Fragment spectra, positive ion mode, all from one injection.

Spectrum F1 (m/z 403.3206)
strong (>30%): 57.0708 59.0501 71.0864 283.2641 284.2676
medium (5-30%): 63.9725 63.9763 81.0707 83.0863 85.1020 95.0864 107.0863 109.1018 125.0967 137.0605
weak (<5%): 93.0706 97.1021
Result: By mass alone: 137.0605 C8H9O2+, 125.0967 C8H13O+, 109.1018 C8H13+, 107.0863 C8H11+. RT 519 s.

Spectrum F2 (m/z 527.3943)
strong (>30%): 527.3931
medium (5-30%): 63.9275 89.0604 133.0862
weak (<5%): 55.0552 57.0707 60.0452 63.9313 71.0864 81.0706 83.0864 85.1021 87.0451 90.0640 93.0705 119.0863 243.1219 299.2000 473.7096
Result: By mass alone: 133.0862 C6H13O3+, 89.0604 C4H9O2+, 81.0706 C6H9+. Often a marker: 133.0862 (polyethylene glycol unit), 89.0604 (polyethylene glycol unit); isomers are possible. RT 516 s.

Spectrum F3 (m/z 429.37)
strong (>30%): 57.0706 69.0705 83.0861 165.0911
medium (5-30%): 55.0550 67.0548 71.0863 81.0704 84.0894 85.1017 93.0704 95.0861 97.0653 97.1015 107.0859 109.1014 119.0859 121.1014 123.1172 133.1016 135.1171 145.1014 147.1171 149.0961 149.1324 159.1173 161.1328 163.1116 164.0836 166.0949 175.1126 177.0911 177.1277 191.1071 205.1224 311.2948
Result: By mass alone: 163.1116 C11H15O+, 161.1328 C12H17+, 159.1173 C12H15+, 149.1324 C11H17+, 149.0961 C10H13O+, 147.1171 C11H15+, 145.1014 C11H13+, 135.1171 C10H15+, 133.1016 C10H13+, 123.1172 C9H15+, 119.0859 C9H11+, 109.1014 C8H13+, 107.0859 C8H11+, 97.1015 C7H13+, 97.0653 C6H9O+, 95.0861 C7H11+, 93.0704 C7H9+, 85.1017 C6H13+, 83.0861 C6H11+, 81.0704 C6H9+, 71.0863 C5H11+, 69.0705 C5H9+, 67.0548 C5H7+. RT 514 s.

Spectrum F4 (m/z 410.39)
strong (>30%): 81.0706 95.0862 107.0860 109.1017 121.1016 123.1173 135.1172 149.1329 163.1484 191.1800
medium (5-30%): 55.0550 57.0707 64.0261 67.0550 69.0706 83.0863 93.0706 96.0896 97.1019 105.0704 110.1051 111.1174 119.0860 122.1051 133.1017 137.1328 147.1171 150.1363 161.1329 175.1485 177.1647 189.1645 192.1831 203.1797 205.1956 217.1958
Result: By mass alone: 163.1484 C12H19+, 161.1329 C12H17+, 149.1329 C11H17+, 147.1171 C11H15+, 137.1328 C10H17+, 135.1172 C10H15+, 133.1017 C10H13+, 123.1173 C9H15+, 119.0860 C9H11+, 111.1174 C8H15+, 109.1017 C8H13+, 107.0860 C8H11+, 105.0704 C8H9+, 97.1019 C7H13+, 95.0862 C7H11+, 93.0706 C7H9+, 83.0863 C6H11+, 81.0706 C6H9+. RT 517 s.

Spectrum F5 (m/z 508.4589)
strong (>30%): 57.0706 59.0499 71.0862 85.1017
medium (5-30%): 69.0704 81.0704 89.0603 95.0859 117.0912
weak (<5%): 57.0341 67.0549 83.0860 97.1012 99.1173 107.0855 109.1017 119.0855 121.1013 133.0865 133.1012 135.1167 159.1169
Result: By mass alone: 117.0912 C6H13O2+, 95.0859 C7H11+, 89.0603 C4H9O2+, 85.1017 C6H13+, 81.0704 C6H9+, 71.0862 C5H11+, 69.0704 C5H9+. Often a marker: 89.0603 (polyethylene glycol unit); isomers are possible. RT 515 s.

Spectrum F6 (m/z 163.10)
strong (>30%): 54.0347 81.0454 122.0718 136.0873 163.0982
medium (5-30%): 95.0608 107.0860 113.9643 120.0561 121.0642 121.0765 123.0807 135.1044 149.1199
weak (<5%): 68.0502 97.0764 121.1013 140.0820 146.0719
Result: By mass alone: 136.0873 C7H10N3+, 123.0807 C8H11O+, 122.0718 C6H8N3+, 121.0765 C7H9N2+, 120.0561 C6H6N3+, 107.0860 C8H11+, 95.0608 C5H7N2+, 81.0454 C4H5N2+. RT 516 s.

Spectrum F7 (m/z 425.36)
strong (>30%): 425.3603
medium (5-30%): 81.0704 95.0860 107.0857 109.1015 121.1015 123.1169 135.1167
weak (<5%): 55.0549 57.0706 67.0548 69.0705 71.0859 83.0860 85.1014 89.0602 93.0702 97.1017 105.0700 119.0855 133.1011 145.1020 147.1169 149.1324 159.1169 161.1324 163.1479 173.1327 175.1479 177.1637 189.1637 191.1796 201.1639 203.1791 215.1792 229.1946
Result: By mass alone: 173.1327 C13H17+, 163.1479 C12H19+, 161.1324 C12H17+, 159.1169 C12H15+, 149.1324 C11H17+, 147.1169 C11H15+, 145.1020 C11H13+, 135.1167 C10H15+, 133.1011 C10H13+, 123.1169 C9H15+, 119.0855 C9H11+, 109.1015 C8H13+, 107.0857 C8H11+, 105.0700 C8H9+, 97.1017 C7H13+, 95.0860 C7H11+, 93.0702 C7H9+, 89.0602 C4H9O2+, 85.1014 C6H13+, 83.0860 C6H11+, 81.0704 C6H9+, 71.0859 C5H11+, 69.0705 C5H9+, 67.0548 C5H7+, 57.0706 C4H9+, 55.0549 C4H7+. Often a marker: 89.0602 (polyethylene glycol unit); isomers are possible. RT 518 s.

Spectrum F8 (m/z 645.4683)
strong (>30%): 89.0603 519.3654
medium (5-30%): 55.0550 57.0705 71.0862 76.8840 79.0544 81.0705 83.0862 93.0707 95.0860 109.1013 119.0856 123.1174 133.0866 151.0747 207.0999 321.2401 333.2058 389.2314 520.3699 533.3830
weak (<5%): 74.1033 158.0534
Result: By mass alone: 133.0866 C6H13O3+, 123.1174 C9H15+, 119.0856 C9H11+, 109.1013 C8H13+, 95.0860 C7H11+, 89.0603 C4H9O2+, 83.0862 C6H11+, 81.0705 C6H9+, 79.0544 C6H7+, 71.0862 C5H11+, 57.0705 C4H9+. Often a marker: 89.0603 (polyethylene glycol unit); isomers are possible. RT 518 s.

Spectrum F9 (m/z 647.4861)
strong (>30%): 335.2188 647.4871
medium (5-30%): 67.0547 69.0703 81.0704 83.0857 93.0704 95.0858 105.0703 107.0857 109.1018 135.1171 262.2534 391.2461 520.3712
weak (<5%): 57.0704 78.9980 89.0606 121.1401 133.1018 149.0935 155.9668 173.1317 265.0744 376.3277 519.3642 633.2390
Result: By mass alone: 135.1171 C10H15+, 133.1018 C10H13+, 109.1018 C8H13+, 107.0857 C8H11+, 105.0703 C8H9+, 95.0858 C7H11+, 93.0704 C7H9+, 83.0857 C6H11+, 81.0704 C6H9+, 69.0703 C5H9+, 67.0547 C5H7+, 57.0704 C4H9+. RT 518 s.

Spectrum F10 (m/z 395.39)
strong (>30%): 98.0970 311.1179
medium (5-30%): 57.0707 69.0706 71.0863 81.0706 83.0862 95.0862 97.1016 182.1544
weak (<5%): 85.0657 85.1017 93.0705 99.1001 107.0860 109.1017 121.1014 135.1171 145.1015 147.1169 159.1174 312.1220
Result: By mass alone: 98.0970 C6H12N+, 97.1016 C7H13+, 95.0862 C7H11+, 83.0862 C6H11+, 81.0706 C6H9+. RT 516 s.

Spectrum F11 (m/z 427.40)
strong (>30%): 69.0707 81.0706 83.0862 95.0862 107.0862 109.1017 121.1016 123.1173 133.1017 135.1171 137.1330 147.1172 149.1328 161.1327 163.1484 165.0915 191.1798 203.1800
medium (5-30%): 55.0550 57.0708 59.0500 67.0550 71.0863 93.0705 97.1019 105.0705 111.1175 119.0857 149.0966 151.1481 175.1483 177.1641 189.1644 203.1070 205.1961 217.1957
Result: By mass alone: 165.0915 C10H13O2+, 163.1484 C12H19+, 161.1327 C12H17+, 151.1481 C11H19+, 149.1328 C11H17+, 149.0966 C10H13O+, 147.1172 C11H15+, 137.1330 C10H17+, 135.1171 C10H15+, 133.1017 C10H13+, 123.1173 C9H15+, 119.0857 C9H11+, 111.1175 C8H15+, 109.1017 C8H13+, 107.0862 C8H11+, 105.0705 C8H9+, 97.1019 C7H13+, 95.0862 C7H11+, 93.0705 C7H9+, 83.0862 C6H11+, 81.0706 C6H9+. RT 517 s.

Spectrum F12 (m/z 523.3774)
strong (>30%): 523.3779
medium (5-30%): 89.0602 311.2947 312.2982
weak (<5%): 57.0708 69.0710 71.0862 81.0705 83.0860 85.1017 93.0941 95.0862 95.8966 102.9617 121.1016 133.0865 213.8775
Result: By mass alone: 95.0862 C7H11+, 89.0602 C4H9O2+, 85.1017 C6H13+, 83.0860 C6H11+, 81.0705 C6H9+, 71.0862 C5H11+. Often a marker: 89.0602 (polyethylene glycol unit); isomers are possible. RT 517 s.

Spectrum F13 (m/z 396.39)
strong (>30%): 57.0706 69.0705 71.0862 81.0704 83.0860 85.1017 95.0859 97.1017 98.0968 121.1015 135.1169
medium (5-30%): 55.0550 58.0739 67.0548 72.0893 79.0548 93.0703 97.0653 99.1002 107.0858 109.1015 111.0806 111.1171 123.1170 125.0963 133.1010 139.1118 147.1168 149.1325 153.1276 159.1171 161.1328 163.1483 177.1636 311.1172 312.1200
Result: By mass alone: 163.1483 C12H19+, 161.1328 C12H17+, 159.1171 C12H15+, 153.1276 C10H17O+, 149.1325 C11H17+, 147.1168 C11H15+, 139.1118 C9H15O+, 135.1169 C10H15+, 133.1010 C10H13+, 125.0963 C8H13O+, 123.1170 C9H15+, 111.1171 C8H15+, 111.0806 C7H11O+, 109.1015 C8H13+, 107.0858 C8H11+, 98.0968 C6H12N+, 97.1017 C7H13+, 97.0653 C6H9O+, 95.0859 C7H11+, 93.0703 C7H9+, 85.1017 C6H13+, 83.0860 C6H11+, 81.0704 C6H9+, 79.0548 C6H7+, 71.0862 C5H11+, 69.0705 C5H9+, 67.0548 C5H7+. RT 513 s.

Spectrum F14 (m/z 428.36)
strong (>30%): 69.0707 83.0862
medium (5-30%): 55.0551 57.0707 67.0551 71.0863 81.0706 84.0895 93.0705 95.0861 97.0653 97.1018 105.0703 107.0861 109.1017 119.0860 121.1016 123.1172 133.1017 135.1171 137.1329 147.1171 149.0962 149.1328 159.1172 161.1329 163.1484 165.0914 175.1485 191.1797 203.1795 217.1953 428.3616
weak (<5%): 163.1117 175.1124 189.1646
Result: Ion formula probably C29H47O2+. What was isolated is the M+1 isotope of that ion. RT 514 s.

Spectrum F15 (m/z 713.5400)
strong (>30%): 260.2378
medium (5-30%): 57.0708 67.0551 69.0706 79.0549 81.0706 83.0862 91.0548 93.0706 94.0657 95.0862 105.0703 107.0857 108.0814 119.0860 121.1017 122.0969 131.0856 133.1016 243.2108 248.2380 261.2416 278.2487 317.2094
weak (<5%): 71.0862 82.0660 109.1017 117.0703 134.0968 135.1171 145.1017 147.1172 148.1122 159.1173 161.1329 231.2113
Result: A weak lead: HexCer 34:3;O3, C40H73NO9, [M+H]+. What was isolated is the M+1 isotope of that ion. RT 514 s.

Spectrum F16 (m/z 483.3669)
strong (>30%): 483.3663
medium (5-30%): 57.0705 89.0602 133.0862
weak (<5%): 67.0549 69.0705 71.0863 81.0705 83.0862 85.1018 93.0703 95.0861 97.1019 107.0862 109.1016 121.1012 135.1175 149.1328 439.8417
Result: By mass alone: 149.1328 C11H17+, 133.0862 C6H13O3+, 109.1016 C8H13+, 107.0862 C8H11+, 97.1019 C7H13+, 95.0861 C7H11+, 93.0703 C7H9+, 89.0602 C4H9O2+, 85.1018 C6H13+, 83.0862 C6H11+, 81.0705 C6H9+, 69.0705 C5H9+, 67.0549 C5H7+, 57.0705 C4H9+. Often a marker: 133.0862 (polyethylene glycol unit), 89.0602 (polyethylene glycol unit); isomers are possible. RT 515 s.

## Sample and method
Sample origin: Euphorbiaceae
Mass spectrometer: Q-Exactive Plus
Preparation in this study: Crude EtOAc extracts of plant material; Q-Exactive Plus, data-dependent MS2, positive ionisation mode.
Sample metadata: material: plant crude extract; setting: New Caledonia; extract: ethyl acetate; method: Q-Exactive Plus, ddMS2, positive mode
Title: New Caledonian Euphorbiaceae part1
